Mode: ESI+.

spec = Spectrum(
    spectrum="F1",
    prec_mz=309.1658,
    data=[(96.049,11),(106.953,8),(112.102,16),(128.071,41,"C6H10NO2+"),(130.086,38,"C6H12NO2+"),(142.086,12,"C7H12NO2+"),(159.109,11),(164.922,11),(166.084,8),(180.101,22,"C10H14NO2+"),(212.122,9),(225.124,100,"C11H17N2O3+"),(226.127,21),(238.105,12),(246.133,10,"C11H20NO5+"),(255.138,11),(273.144,28,"C12H21N2O5+"),(274.130,9,"C12H20NO6+")]
)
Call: Tentatively fructosyl-lysine, NC(CCCCNCC(=O)C(O)C(O)C(O)CO)C(=O)O (C12H24N2O7, [M+H]+). Estimated probability 0.62. Observed at 0.9 min.
Ranked candidates for C12H24N2O7 [M+H]+: fructosyl-lysine, NC(CCCCNCC(=O)C(O)C(O)C(O)CO)C(=O)O: 0.62; e-Fructoselysine, NC(CCCCNCC1(O)OC(CO)C(O)C1O)C(=O)O: 0.06; NC(CCCCNCC1(O)OCC(O)C(O)C1O)C(=O)O: 0.04; none of these: 0.28

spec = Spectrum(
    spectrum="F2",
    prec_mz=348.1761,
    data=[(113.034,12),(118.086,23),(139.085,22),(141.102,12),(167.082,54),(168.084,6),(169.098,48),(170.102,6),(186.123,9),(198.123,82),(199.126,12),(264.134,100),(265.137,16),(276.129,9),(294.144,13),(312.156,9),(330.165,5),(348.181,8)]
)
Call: Neutral losses: 3 H2O to 294.144. By mass alone: 118.086 C5H12NO2+. Tentative formulas, best first: C14H26N3O7+ (88% of fragment height). Observed at 1.2 min.

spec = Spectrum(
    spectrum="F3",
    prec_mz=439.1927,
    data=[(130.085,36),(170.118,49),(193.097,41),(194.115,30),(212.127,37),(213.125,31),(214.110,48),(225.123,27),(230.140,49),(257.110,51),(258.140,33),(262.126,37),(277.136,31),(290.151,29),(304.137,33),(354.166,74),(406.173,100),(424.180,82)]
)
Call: Neutral losses: C6H10O5 to 277.136. Observed at 1.3 min.

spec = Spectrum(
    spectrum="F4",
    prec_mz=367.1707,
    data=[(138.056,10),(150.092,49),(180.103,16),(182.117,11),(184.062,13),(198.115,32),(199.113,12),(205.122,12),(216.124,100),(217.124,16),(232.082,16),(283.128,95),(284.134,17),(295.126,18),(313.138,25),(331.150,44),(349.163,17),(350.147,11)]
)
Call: Neutral losses: NH3 to 350.147, H2O to 349.163, 2 H2O to 331.150, 3 H2O to 313.138. Tentative formulas, best first: C14H27N2O9+ (96% of fragment height). If right, neutral C14H26N2O9, [M+H]+. Assuming C14H27N2O9+: fragments: 350.147 C14H24NO9+, 349.163 C14H25N2O8+, 331.150 C14H23N2O7+, 313.138 C14H21N2O6+, 283.128 C13H19N2O5+, 232.082 C9H14NO6+, 216.124 C10H18NO4+, 205.122 C13H17O2+, 184.062 C8H10NO4+, 182.117 C10H16NO2+, 180.103 C10H14NO2+, 150.092 C9H12NO+, 138.056 C7H8NO2+. Observed at 1.5 min.

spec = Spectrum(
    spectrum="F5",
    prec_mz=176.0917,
    data=[(95.052,6),(112.076,100,"C6H10NO+"),(112.117,6),(113.077,23),(114.021,7),(121.062,8),(130.086,17,"C6H12NO2+"),(158.079,5,"C7H12NO3+")]
)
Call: C7H14NO4+; most likely C7H13NO4 as [M+H]+. No structure assigned. Likely class: Carboxylic acids and derivatives. Estimated probability 0.88. Observed at 1.6 min.
Ranked candidates for C7H13NO4 [M+H]+: 2-aminoheptanedioic acid, NC(CCCCC(=O)O)C(=O)O: 0.20; none of these: 0.80

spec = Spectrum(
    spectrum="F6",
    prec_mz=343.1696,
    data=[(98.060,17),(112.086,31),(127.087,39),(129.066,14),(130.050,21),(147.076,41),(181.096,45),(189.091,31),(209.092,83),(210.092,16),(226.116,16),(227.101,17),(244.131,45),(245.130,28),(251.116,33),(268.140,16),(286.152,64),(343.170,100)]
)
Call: Neutral losses: C2H5NO2 to 268.140. Observed at 2.0 min.

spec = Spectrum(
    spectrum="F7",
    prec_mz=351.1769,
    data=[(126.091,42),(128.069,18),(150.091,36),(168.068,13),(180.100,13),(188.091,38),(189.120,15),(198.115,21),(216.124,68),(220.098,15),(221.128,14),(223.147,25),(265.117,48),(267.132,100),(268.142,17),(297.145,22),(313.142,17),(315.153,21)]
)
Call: Neutral losses: 2 H2O to 315.153, 3 H2O to 297.145. Tentative formulas, best first: C14H27N2O8+ (96% of fragment height). Observed at 2.0 min.

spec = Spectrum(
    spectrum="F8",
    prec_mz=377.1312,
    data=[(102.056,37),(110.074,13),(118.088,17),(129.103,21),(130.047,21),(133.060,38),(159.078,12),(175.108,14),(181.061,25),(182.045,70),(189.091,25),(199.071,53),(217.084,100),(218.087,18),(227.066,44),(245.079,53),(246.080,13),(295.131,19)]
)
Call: By mass alone: 118.088 C5H12NO2+, 102.056 C4H8NO2+. Tentative formulas, best first: C19H19F2N2O4+ (100% of fragment height). Observed at 2.0 min.

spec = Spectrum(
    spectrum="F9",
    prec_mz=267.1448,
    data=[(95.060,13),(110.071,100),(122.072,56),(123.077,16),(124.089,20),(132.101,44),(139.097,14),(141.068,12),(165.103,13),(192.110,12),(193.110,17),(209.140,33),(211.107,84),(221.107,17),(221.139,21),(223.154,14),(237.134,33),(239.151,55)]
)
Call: Neutral losses: CO to 239.151, CH2O to 237.134, CO2 to 223.154, CH2O2 to 221.139. Tentative formulas, best first: C12H19N4O3+ (97% of fragment height). If right, neutral C12H18N4O3, [M+H]+. Assuming C12H19N4O3+: fragment formulas: 239.151 C11H19N4O2+, 237.134 C11H17N4O2+, 223.154 C11H19N4O+, 211.107 C10H15N2O3+, 209.140 C10H17N4O+, 165.103 C9H13N2O+, 141.068 C6H9N2O2+, 139.097 C6H11N4+, 132.101 C6H14NO2+, 122.072 C6H8N3+, 110.071 C5H8N3+, 95.060 C5H7N2+. Observed at 2.4 min.

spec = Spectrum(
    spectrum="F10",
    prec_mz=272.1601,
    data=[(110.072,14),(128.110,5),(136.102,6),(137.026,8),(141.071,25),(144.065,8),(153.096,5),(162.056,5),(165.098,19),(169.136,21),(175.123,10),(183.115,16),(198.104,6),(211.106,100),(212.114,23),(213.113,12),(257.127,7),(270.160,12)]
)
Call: Tentative formulas, best first: C12H22N3O4+ (63% of fragment height). Observed at 2.4 min.

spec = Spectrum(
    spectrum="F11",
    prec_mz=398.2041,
    data=[(108.042,5),(110.071,84,"C5H8N3+"),(138.065,10,"C6H8N3O+"),(166.061,8,"C7H8N3O2+"),(178.133,47,"C10H16N3+"),(179.136,8),(219.047,5),(223.155,100),(224.145,5),(229.120,7),(234.131,6,"C10H20NO5+"),(251.150,19),(261.146,11),(267.110,6),(286.145,6),(290.158,5),(370.659,5),(398.202,14,"precursor")]
)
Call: Tentative composition C17H28N5O6+. Estimated probability 0.59. Observed at 2.5 min.
Ranked candidates for C17H27N5O6 [M+H]+: CC(C)CC(NC(=O)C(N)Cc1cnc[nH]1)C(=O)NC(CCC(=O)O)C(=O)O: 0.11; CCC(C)C(NC(=O)C(N)Cc1cnc[nH]1)C(=O)NC(CCC(=O)O)C(=O)O: 0.10; CC(C)CC(N)C(=O)NC(Cc1cnc[nH]1)C(=O)NC(CCC(=O)O)C(=O)O: 0.06; CCC(C)C(NC(=O)C(Cc1cnc[nH]1)NC(=O)C(N)CCC(=O)O)C(=O)O: 0.04; CCC(C)C(NC(=O)C(N)Cc1cnc[nH]1)C(=O)NC(CC(=O)O)C(=O)OC (in silico): 0.03; none of these: 0.66

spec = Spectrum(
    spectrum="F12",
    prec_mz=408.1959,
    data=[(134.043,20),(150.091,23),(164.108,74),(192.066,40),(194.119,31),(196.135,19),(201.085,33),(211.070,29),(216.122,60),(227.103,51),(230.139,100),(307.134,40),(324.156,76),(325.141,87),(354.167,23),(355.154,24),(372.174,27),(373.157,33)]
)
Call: Neutral losses: H2O + NH3 to 373.157, 2 H2O to 372.174, 3 H2O to 354.167. Tentative formulas, best first: C20H30N3O4S+ (100% of fragment height). Observed at 2.5 min.

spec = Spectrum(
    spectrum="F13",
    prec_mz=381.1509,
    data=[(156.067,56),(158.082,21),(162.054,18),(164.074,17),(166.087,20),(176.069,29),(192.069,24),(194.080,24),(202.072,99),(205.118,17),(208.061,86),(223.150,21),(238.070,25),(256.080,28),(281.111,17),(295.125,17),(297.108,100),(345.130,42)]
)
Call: Neutral losses: 2 H2O to 345.130, C6H8O6 to 205.118. Tentative formulas, best first: C15H29N2O5S2+ (96% of fragment height). Observed at 2.6 min.

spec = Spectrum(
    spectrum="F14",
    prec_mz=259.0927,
    data=[(121.079,27),(129.066,15,"C5H9N2O2+"),(130.048,32),(142.085,15,"C7H12NO2+"),(149.070,39,"C8H9N2O+"),(157.109,11),(167.082,49,"C8H11N2O2+"),(168.083,10),(195.075,100,"C9H11N2O3+"),(196.077,14),(197.092,45,"C9H13N2O3+"),(211.123,11),(213.090,37,"C9H13N2O4+"),(214.089,10),(223.069,15),(225.121,29),(241.084,15,"C10H13N2O5+"),(259.089,37)]
)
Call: Tentative composition C10H15N2O6+. Likely class: Carboxylic acids and derivatives. Estimated probability 0.86. Observed at 2.7 min.

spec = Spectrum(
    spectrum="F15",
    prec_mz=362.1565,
    data=[(130.051,37,"C5H8NO3+"),(148.060,89,"C5H10NO4+"),(154.049,15,"C7H8NO3+"),(163.080,12),(169.093,14),(172.062,20,"C7H10NO4+"),(182.046,13,"C8H8NO4+"),(184.060,14,"C8H10NO4+"),(185.058,21),(199.064,15),(201.122,16,"C9H17N2O3+"),(215.143,41),(217.081,71,"C8H13N2O5+"),(227.066,13,"C9H11N2O5+"),(228.053,31),(245.077,28,"C9H13N2O6+"),(263.088,100,"C9H15N2O7+"),(264.092,28)]
)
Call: C14H24N3O8+; most likely C14H23N3O8 as [M+H]+. No structure assigned. Estimated probability 0.82. Observed at 2.8 min.
Ranked candidates for C14H23N3O8 [M+H]+: Val-Asp-Glu, CC(C)C(N)C(=O)NC(CC(=O)O)C(=O)NC(CCC(=O)O)C(=O)O: 0.20; Val-Glu-Asp, CC(C)C(N)C(=O)NC(CCC(=O)O)C(=O)NC(CC(=O)O)C(=O)O: 0.07; CCCC(N)C(=O)NC(CC(=O)O)C(=O)NC(CCC(=O)O)C(=O)O (in silico): 0.04; none of these: 0.69

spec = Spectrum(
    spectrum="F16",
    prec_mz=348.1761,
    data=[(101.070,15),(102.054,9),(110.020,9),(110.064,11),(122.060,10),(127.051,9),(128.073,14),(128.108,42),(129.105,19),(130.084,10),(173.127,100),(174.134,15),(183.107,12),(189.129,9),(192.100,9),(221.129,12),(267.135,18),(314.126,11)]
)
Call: By mass alone: 102.054 C4H8NO2+, 101.070 C4H9N2O+. Observed at 2.8 min.

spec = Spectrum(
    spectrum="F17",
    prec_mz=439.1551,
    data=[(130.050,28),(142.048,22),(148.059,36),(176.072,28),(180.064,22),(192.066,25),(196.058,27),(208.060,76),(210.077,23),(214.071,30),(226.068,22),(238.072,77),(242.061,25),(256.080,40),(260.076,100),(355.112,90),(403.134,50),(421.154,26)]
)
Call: Neutral losses: 2 H2O to 403.134. Observed at 2.8 min.

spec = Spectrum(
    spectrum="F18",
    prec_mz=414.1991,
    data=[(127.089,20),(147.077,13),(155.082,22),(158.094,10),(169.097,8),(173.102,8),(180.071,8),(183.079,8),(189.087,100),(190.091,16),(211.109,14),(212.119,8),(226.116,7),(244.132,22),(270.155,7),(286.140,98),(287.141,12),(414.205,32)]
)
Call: Unknown. Observed at 3.2 min.

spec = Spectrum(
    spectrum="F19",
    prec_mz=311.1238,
    data=[(98.984,9),(116.038,7),(118.065,5,"C8H8N+"),(119.049,11,"C8H7O+"),(121.065,5,"C8H9O+"),(136.076,100,"C8H10NO+"),(137.078,20),(141.099,4),(147.044,5,"C9H7O2+"),(167.101,4),(211.150,4),(249.874,7),(264.123,5),(287.900,4)]
)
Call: Tentatively tyrosylglutamic acid, NC(Cc1ccc(O)cc1)C(=O)NC(CCC(=O)O)C(=O)O or a related isomer (C14H18N2O6, [M+H]+). Estimated probability 0.52. Observed at 3.3 min.
Ranked candidates for C14H18N2O6 [M+H]+: tyrosylglutamic acid, NC(Cc1ccc(O)cc1)C(=O)NC(CCC(=O)O)C(=O)O: 0.38; none of these: 0.62

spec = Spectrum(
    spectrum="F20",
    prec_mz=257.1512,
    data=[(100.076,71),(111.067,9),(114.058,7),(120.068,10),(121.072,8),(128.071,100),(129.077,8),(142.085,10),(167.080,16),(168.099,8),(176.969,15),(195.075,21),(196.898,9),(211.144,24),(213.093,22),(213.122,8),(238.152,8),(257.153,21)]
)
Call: Neutral losses: CH2O2 to 211.144. Tentative formulas, best first: C12H21N2O4+ (67% of fragment height). If right, neutral C12H20N2O4, [M+H]+. Assuming C12H21N2O4+: fragment formulas: 213.122 C10H17N2O3+, 211.144 C11H19N2O2+, 195.075 C9H11N2O3+, 167.080 C8H11N2O2+, 142.085 C7H12NO2+, 128.071 C6H10NO2+, 100.076 C5H10NO+. Observed at 3.5 min.

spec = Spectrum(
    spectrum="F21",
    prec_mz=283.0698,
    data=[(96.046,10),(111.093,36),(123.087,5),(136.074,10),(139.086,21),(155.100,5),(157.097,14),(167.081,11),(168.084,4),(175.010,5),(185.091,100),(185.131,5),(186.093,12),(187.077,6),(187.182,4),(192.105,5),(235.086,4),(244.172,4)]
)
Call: Neutral losses: H3PO4 to 185.091. By mass alone: 111.093 C6H11N2+. Observed at 3.7 min.

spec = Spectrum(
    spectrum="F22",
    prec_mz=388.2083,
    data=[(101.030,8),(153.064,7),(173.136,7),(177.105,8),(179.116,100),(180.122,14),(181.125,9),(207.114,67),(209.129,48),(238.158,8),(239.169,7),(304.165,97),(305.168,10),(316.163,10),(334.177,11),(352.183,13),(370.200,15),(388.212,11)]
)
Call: Neutral losses: H2O to 370.200, 3 H2O to 334.177. Observed at 3.7 min.

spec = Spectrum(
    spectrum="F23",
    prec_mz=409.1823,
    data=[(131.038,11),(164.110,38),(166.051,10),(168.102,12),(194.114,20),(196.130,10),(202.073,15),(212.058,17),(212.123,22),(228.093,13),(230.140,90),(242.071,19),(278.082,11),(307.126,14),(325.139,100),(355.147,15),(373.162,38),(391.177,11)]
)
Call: Neutral losses: 2 H2O to 373.162. Observed at 3.7 min.

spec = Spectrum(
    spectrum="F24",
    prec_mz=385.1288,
    data=[(125.073,14,"C6H9N2O+"),(132.063,5),(134.026,76,"C4H8NO2S+ (*SCCC(N)C(=O)O)"),(135.033,6),(136.062,100),(179.119,78),(181.133,6,"C10H17N2O+"),(185.093,6,"C8H13N2O3+"),(207.113,54,"C11H15N2O2+"),(209.130,62),(226.157,6,"C11H20N3O2+"),(238.156,30,"C12H20N3O2+"),(292.176,5),(304.165,71),(316.169,7),(334.182,14),(352.187,13),(370.202,9)]
)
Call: [M+H]+ of C14H20N6O5S, probably S-adenosylhomocysteine, Nc1ncnc2c1ncn2C1OC(CSCCC(N)C(=O)O)C(O)C1O. Estimated probability 0.72. Observed at 3.8 min.
Ranked candidates for C14H20N6O5S [M+H]+: S-adenosylhomocysteine, Nc1ncnc2c1ncn2C1OC(CSCCC(N)C(=O)O)C(O)C1O: 0.72; none of these: 0.28

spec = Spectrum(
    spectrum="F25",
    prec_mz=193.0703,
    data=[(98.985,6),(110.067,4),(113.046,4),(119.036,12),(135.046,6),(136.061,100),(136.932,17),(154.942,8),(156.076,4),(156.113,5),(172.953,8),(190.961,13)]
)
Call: Tentative formulas, best first: C8H9N4O2+ (41% of fragment height). Observed at 4.0 min.

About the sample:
Study organism: Colostethus panamansis
MS platform: maXis
Medium: R2A broth
Extract: ethyl acetate
Setting: dorsal skin
Project: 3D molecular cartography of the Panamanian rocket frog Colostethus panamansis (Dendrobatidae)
